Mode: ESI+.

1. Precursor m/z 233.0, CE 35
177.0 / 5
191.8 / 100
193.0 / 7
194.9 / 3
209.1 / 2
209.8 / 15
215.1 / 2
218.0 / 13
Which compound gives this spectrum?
Likely inorganic or metal-containing ion. Estimated probability 0.80. Eluted at 250 s.

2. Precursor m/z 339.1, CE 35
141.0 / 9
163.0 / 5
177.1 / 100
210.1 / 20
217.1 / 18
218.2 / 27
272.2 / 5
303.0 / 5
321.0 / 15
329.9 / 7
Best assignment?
Tentative composition C12H19O11+. This scan alone may not settle the call. Eluted at 421 s.

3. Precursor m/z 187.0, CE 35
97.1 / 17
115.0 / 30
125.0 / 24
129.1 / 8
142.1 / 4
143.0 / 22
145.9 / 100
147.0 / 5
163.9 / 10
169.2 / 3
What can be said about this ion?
Likely inorganic or metal-containing ion. This scan alone may not settle the call. Estimated probability 0.78. Eluted at 247 s.

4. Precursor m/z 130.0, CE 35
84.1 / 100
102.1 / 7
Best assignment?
Composition C5H8NO3+; not identified further. Another ion of the same compound would help confirm this. Eluted at 343 s.

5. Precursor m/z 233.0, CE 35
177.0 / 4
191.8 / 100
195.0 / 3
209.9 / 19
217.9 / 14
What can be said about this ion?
Likely inorganic or metal-containing ion. This scan alone may not settle the call. Estimated probability 0.78. Eluted at 197 s.

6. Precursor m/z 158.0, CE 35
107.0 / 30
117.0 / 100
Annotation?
Likely inorganic or metal-containing ion. This scan alone may not settle the call. Estimated probability 0.78. Eluted at 168 s.

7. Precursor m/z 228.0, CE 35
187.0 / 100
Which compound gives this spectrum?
Likely inorganic or metal-containing ion. Estimated probability 0.65. Eluted at 198 s.

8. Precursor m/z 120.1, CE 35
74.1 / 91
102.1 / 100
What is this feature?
Tentative composition C4H10NO3+. This scan alone may not settle the call. Eluted at 348 s.

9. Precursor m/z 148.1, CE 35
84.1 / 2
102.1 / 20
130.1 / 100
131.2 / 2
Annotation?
Tentative composition C5H10NO4+. Eluted at 365 s.

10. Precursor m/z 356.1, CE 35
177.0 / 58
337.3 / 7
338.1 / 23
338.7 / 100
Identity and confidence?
Tentative composition C12H22NO11+. Another ion of the same compound would help confirm this. Eluted at 423 s.

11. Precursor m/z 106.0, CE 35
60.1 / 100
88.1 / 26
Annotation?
Composition C3H8NO3+; not identified further. This scan alone may not settle the call. Eluted at 333 s.

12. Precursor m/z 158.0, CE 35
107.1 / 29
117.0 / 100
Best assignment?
Likely inorganic or metal-containing ion. This scan alone may not settle the call. Estimated probability 0.78. Eluted at 184 s.

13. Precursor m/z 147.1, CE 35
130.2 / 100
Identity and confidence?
Tentative composition C5H11N2O3+. Another ion of the same compound would help confirm this. Eluted at 340 s.

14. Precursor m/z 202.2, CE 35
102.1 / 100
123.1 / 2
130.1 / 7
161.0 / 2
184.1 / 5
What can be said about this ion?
Tentative composition C11H24NO2+. Eluted at 455 s.

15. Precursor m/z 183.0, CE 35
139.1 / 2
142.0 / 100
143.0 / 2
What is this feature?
Likely inorganic or metal-containing ion. This scan alone may not settle the call. Estimated probability 0.78. Eluted at 295 s.

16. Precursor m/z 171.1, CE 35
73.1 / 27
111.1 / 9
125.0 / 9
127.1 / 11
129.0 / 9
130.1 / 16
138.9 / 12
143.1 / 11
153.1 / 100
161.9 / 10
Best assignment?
Tentative composition C9H19N2O+. This scan alone may not settle the call. Eluted at 510 s.

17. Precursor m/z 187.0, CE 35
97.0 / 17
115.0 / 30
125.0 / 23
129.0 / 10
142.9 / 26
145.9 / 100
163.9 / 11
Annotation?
Likely inorganic or metal-containing ion. Estimated probability 0.65. Eluted at 299 s.

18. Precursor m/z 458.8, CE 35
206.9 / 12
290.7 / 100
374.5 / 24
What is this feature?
Likely inorganic or metal-containing ion. This scan alone may not settle the call. Estimated probability 0.78. Eluted at 314 s.

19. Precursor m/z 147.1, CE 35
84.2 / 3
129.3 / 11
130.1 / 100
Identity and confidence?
Tentative composition C6H15N2O2+. This scan alone may not settle the call. Eluted at 300 s.

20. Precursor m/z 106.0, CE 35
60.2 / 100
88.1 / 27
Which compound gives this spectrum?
Composition C3H8NO3+; not identified further. This scan alone may not settle the call. Eluted at 334 s.

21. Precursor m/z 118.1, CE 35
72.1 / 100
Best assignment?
Tentative composition C5H12NO2+. Eluted at 450 s.

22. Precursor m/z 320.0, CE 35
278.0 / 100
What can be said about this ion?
Likely inorganic or metal-containing ion. Estimated probability 0.65. Eluted at 434 s.

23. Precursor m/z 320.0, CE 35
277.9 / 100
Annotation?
Likely inorganic or metal-containing ion. Estimated probability 0.65. Eluted at 483 s.

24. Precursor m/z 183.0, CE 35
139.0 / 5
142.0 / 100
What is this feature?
Likely inorganic or metal-containing ion. This scan alone may not settle the call. Estimated probability 0.78. Eluted at 162 s.

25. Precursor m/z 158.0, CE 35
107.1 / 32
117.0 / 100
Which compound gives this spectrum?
Likely inorganic or metal-containing ion. This scan alone may not settle the call. Estimated probability 0.78. Eluted at 226 s.

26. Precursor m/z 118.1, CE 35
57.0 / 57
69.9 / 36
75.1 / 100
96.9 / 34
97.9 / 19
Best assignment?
Tentative composition C5H12NO2+. Eluted at 426 s.

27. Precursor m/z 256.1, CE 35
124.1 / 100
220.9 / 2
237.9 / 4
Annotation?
Tentative composition C11H14NO6+. This scan alone may not settle the call. Eluted at 543 s.

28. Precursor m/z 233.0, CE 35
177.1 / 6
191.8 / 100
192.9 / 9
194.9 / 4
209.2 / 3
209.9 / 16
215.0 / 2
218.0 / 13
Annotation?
Likely inorganic or metal-containing ion. This scan alone may not settle the call. Estimated probability 0.78. Eluted at 297 s.

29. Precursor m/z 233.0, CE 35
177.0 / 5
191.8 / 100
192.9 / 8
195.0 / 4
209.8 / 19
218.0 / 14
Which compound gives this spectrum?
Likely inorganic or metal-containing ion. Estimated probability 0.80. Eluted at 519 s.

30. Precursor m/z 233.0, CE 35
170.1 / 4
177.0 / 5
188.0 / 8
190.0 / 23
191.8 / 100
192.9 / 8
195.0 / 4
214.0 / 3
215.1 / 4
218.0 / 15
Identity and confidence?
Likely inorganic or metal-containing ion. This scan alone may not settle the call. Estimated probability 0.78. Eluted at 470 s.

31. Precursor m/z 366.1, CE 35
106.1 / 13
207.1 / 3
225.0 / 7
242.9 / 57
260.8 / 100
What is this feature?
Likely inorganic or metal-containing ion. Estimated probability 0.65. Eluted at 335 s.

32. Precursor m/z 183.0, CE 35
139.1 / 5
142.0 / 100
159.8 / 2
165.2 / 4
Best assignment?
Likely inorganic or metal-containing ion. This scan alone may not settle the call. Estimated probability 0.78. Eluted at 568 s.

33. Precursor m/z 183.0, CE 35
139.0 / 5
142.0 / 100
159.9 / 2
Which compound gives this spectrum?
Likely inorganic or metal-containing ion. Estimated probability 0.65. Eluted at 235 s.

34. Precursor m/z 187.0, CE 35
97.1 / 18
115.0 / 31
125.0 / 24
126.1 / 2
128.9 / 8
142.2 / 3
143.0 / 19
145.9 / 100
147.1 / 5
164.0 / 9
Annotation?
Likely inorganic or metal-containing ion. This scan alone may not settle the call. Estimated probability 0.78. Eluted at 197 s.

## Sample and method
Listed for the study as a whole: Physcomitrium patens, blank sample
Instrument: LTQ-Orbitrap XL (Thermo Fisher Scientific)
Sample metadata: organism: Physcomitrium patens; tissue: gametophore; treatment: control; strain: Gransden
Data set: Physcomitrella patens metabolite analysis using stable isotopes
